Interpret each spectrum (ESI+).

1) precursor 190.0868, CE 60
105.070:100[C8H9+ loss of C3H3NO2] 120.081:91[C8H10N+ loss of C3H2O2] 134.072:19 145.085:16 144.082:13[C10H10N+ loss of CH2O2] 93.045:11 190.086:10[C11H12NO2+ (precursor)] 57.026:10 103.055:9[C8H7+ loss of C3H5NO2] 147.079:9 45.958:9 58.940:9 143.914:9
Call: C11H12NO2+; most likely C11H11NO2 as [M+H]+. No structure assigned. Estimated probability 0.81.

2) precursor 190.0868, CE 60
120.081:100[C8H10N+ loss of C3H2O2] 105.070:89[C8H9+ loss of C3H3NO2] 134.072:19 118.065:18[C8H8N+ loss of C3H4O2] 93.045:17 122.841:12 145.084:11 107.132:10 51.906:10 125.843:9 87.945:9
Call: C11H12NO2+; most likely C11H11NO2 as [M+H]+. No structure assigned. This scan alone may not settle the call. Estimated probability 0.79.

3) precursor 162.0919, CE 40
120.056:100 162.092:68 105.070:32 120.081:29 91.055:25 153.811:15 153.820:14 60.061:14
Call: C10H12NO+; most likely C10H11NO as [M+H]+. No structure assigned.

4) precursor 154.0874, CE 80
84.081:100[C5H10N+ loss of C3H2O2] 56.050:5[C3H6N+ loss of C5H6O2] 43.018:3
Call: Composition C8H12NO2+; not identified further. Estimated probability 0.92.
Structure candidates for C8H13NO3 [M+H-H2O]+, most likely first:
  1-acetylpiperidine-2-carboxylic acid, CC(=O)N1CCCCC1C(=O)O: 0.21
  other: 0.79

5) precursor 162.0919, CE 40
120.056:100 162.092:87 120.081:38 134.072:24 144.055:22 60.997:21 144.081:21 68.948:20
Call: C10H12NO+; most likely C10H11NO as [M+H]+. No structure assigned.

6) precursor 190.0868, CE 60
105.070:100[C8H9+ loss of C3H3NO2] 120.081:73[C8H10N+ loss of C3H2O2] 70.065:18[C4H8N+] 72.081:15 98.097:14 144.081:14[C10H10N+ loss of CH2O2] 91.054:13[C7H7+ loss of C4H5NO2] 153.859:13 184.906:12 134.072:12 47.047:12 143.144:11 103.055:11[C8H7+ loss of C3H5NO2] 118.066:11[C8H8N+ loss of C3H4O2] 102.097:10
Call: C11H12NO2+; most likely C11H11NO2 as [M+H]+. No structure assigned. Estimated probability 0.83.

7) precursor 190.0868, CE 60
105.070:100[C8H9+ loss of C3H3NO2] 120.081:93[C8H10N+ loss of C3H2O2] 134.072:17 103.055:15[C8H7+ loss of C3H5NO2] 87.100:15 145.084:10 118.065:10[C8H8N+ loss of C3H4O2] 107.061:9 184.877:9
Call: C11H12NO2+; most likely C11H11NO2 as [M+H]+. No structure assigned. Estimated probability 0.82.

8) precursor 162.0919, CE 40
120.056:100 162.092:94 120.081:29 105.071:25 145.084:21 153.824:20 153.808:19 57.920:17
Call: C10H12NO+; most likely C10H11NO as [M+H]+. No structure assigned.

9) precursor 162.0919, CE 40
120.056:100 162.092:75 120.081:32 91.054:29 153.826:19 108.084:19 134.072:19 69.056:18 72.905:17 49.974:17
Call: Tentative composition C10H12NO+. This scan alone may not settle the call.

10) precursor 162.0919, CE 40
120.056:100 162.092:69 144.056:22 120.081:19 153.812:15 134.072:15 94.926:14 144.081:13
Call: C10H12NO+; most likely C10H11NO as [M+H]+. No structure assigned.

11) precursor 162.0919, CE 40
120.056:100 162.092:73[C10H12NO+ (precursor)] 105.070:38[C8H9+ loss of C2H3NO] 120.081:35[C8H10N+ loss of C2H2O] 134.097:25[C9H12N+ loss of CO] 91.054:18[C7H7+ loss of C3H5NO] 144.081:16[C10H10N+ loss of H2O] 145.066:16[C10H9O+ loss of NH3] 63.088:15 55.047:14
Call: C10H12NO+; most likely C10H11NO as [M+H]+. No structure assigned. Estimated probability 0.77.
Structure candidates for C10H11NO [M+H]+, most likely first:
  1,3,5a,9a-tetrahydro-3-benzazepin-2-one, O=C1CC2C=CC=CC2C=CN1: 0.14
  1,3,4,6-tetrahydrocyclohepta[b]pyridin-2-one, O=C1CCC2=CCC=CC=C2N1: 0.04
  1,3,4,8-tetrahydrocyclohepta[b]pyridin-2-one, O=C1CCC2=CC=CCC=C2N1: 0.03
  2,4,5,5a-tetrahydro-2-benzazepin-3-one, O=C1CCC2C=CC=CC2=CN1: 0.03
  other: 0.76

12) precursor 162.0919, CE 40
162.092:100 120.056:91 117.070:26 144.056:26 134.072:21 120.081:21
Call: C10H12NO+; most likely C10H11NO as [M+H]+. No structure assigned.

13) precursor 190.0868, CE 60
120.081:100[C8H10N+ loss of C3H2O2] 105.070:51[C8H9+ loss of C3H3NO2] 103.055:14[C8H7+ loss of C3H5NO2] 98.097:9 91.055:8[C7H7+ loss of C4H5NO2] 118.066:7[C8H8N+ loss of C3H4O2] 87.100:7 117.070:6[C9H9+ loss of C2H3NO2] 134.071:6 93.045:6 133.064:6[C9H9O+ loss of C2H3NO] 145.085:6 107.061:5 110.035:5 144.081:5[C10H10N+ loss of CH2O2]
Call: C11H12NO2+; most likely C11H11NO2 as [M+H]+. No structure assigned. Estimated probability 0.84.

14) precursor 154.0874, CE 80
84.081:100[C5H10N+ loss of C3H2O2] 56.050:7[C3H6N+ loss of C5H6O2] 70.065:6[C4H8N+ loss of C4H4O2] 84.045:4[C4H6NO+ loss of C4H6O] 43.018:4 55.054:2
Call: Composition C8H12NO2+; not identified further. Estimated probability 0.92.
Structure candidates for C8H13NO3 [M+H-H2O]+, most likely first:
  1-acetylpiperidine-2-carboxylic acid, CC(=O)N1CCCCC1C(=O)O: 0.21
  other: 0.79

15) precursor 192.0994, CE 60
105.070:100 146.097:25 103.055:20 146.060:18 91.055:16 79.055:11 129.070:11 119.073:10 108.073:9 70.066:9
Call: By mass alone: 79.055 C6H7+, 70.066 C4H8N+.

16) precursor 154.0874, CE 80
84.081:100[C5H10N+ loss of C3H2O2] 56.050:5[C3H6N+ loss of C5H6O2] 43.018:4 84.045:3 70.065:2
Call: Composition C8H12NO2+; not identified further. Estimated probability 0.92.
Structure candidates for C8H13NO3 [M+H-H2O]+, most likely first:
  1-acetylpiperidine-2-carboxylic acid, CC(=O)N1CCCCC1C(=O)O: 0.21
  other: 0.79

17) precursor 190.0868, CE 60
120.081:100[C8H10N+ loss of C3H2O2] 105.070:52[C8H9+ loss of C3H3NO2] 103.055:23[C8H7+ loss of C3H5NO2] 118.065:9[C8H8N+ loss of C3H4O2] 107.049:8[C7H7O+ loss of C4H5NO] 105.034:7[C7H5O+ loss of C4H7NO] 91.054:7[C7H7+ loss of C4H5NO2] 51.951:6 147.069:6 71.974:6 61.023:6 150.849:6 70.065:6[C4H8N+]
Call: C11H12NO2+; most likely C11H11NO2 as [M+H]+. No structure assigned. Estimated probability 0.83.
Structure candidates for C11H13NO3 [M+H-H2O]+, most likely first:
  N-acetylphenylalanine, CC(=O)NC(Cc1ccccc1)C(=O)O: 0.14
  other: 0.86

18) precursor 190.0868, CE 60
120.081:100[C8H10N+ loss of C3H2O2] 105.070:55[C8H9+ loss of C3H3NO2] 103.054:20[C8H7+ loss of C3H5NO2] 145.085:11 118.066:9[C8H8N+ loss of C3H4O2] 134.071:9 144.081:8[C10H10N+ loss of CH2O2] 93.070:6[C7H9+ loss of C4H3NO2] 105.034:6[C7H5O+ loss of C4H7NO] 86.096:5 68.890:5 87.100:5 50.044:5
Call: C11H12NO2+; most likely C11H11NO2 as [M+H]+. No structure assigned. Estimated probability 0.82.

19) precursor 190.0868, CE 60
120.081:100[C8H10N+ loss of C3H2O2] 105.070:42[C8H9+ loss of C3H3NO2] 103.054:12[C8H7+ loss of C3H5NO2] 93.045:11 91.054:10[C7H7+ loss of C4H5NO2] 118.065:10[C8H8N+ loss of C3H4O2] 86.097:9 145.084:9 134.071:8 148.088:7 83.006:5 127.070:5
Call: C11H12NO2+; most likely C11H11NO2 as [M+H]+. No structure assigned. Estimated probability 0.82.

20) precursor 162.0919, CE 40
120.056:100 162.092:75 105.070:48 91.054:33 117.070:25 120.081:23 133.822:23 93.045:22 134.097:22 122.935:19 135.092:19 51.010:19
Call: Tentative composition C10H12NO+. This scan alone may not settle the call.

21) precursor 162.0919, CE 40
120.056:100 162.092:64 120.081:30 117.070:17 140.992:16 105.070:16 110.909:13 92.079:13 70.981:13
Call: Tentative composition C10H12NO+. This scan alone may not settle the call.

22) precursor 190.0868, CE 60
120.081:100[C8H10N+ loss of C3H2O2] 105.070:90[C8H9+ loss of C3H3NO2] 91.054:19[C7H7+ loss of C4H5NO2] 144.081:18[C10H10N+ loss of CH2O2] 103.055:14[C8H7+ loss of C3H5NO2] 118.065:14[C8H8N+ loss of C3H4O2] 147.080:13[C10H11O+ loss of HNCO] 63.974:13 145.085:13 47.056:12 136.889:12 153.894:12 117.070:12[C9H9+ loss of C2H3NO2] 173.153:12 95.061:11 134.072:11 75.880:11
Call: C11H12NO2+; most likely C11H11NO2 as [M+H]+. No structure assigned. Estimated probability 0.81.

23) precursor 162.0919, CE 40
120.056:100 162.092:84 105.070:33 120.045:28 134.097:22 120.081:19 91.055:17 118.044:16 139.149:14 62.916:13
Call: Tentative composition C10H12NO+. This scan alone may not settle the call.

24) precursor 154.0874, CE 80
84.081:100[C5H10N+ loss of C3H2O2] 70.065:11[C4H8N+ loss of C4H4O2] 84.045:10[C4H6NO+ loss of C4H6O] 56.050:9[C3H6N+ loss of C5H6O2] 43.018:5[C2H3O+] 55.054:4[C4H7+ loss of C4H5NO2] 57.070:3 42.034:2 67.054:2
Call: Composition C8H12NO2+; not identified further. Estimated probability 0.92.
Structure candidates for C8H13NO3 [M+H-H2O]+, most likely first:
  1-acetylpiperidine-2-carboxylic acid, CC(=O)N1CCCCC1C(=O)O: 0.21
  other: 0.79

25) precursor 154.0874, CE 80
84.081:100[C5H10N+ loss of C3H2O2] 56.050:7[C3H6N+ loss of C5H6O2] 70.065:7[C4H8N+ loss of C4H4O2] 84.045:6[C4H6NO+ loss of C4H6O] 55.054:4[C4H7+ loss of C4H5NO2] 43.018:4 57.070:2
Call: Composition C8H12NO2+; not identified further. Estimated probability 0.92.
Structure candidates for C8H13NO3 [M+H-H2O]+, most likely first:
  1-acetylpiperidine-2-carboxylic acid, CC(=O)N1CCCCC1C(=O)O: 0.21
  other: 0.79

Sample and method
Source: Bacteroides uniformis
Acquired on: Thermo Orbitrap Exploris 480
Preparation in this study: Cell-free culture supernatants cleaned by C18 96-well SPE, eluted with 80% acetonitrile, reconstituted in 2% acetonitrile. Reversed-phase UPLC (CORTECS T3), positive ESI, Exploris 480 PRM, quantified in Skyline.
Material: culture supernatant
Medium: tryptic soy broth
Strain: strain C3
Sample: condition: MECFS; sample source: Human gut bacteria
Title: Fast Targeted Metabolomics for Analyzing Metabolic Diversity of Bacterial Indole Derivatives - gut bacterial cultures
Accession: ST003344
